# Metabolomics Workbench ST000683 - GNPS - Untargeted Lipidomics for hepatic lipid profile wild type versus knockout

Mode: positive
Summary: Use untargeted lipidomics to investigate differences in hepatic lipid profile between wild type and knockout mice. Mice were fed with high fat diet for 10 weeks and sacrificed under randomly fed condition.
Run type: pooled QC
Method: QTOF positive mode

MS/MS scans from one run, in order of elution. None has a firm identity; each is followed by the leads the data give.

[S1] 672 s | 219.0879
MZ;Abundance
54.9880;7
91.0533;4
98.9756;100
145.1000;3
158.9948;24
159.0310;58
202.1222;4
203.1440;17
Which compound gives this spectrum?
Reads as metal adduct ion.

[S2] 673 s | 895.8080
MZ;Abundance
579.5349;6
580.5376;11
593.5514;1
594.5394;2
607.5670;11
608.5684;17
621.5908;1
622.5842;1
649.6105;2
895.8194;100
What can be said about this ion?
Composition C57H108NaO5+; not identified further. This ion alone may not settle the call.

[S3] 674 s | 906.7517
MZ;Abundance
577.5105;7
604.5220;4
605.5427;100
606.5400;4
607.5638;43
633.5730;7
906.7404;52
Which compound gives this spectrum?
Tentative composition C58H100NO6+.

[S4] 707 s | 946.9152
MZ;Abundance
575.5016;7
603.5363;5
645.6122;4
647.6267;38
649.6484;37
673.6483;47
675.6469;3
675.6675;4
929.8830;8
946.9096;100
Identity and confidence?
C61H120NO5+; most likely C61H116O5 as [M+NH4]+. No structure assigned. This scan alone may not settle the call.

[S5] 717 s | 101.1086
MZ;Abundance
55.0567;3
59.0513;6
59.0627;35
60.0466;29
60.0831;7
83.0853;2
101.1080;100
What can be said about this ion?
Neutral losses: C3H6 to 59.0627.
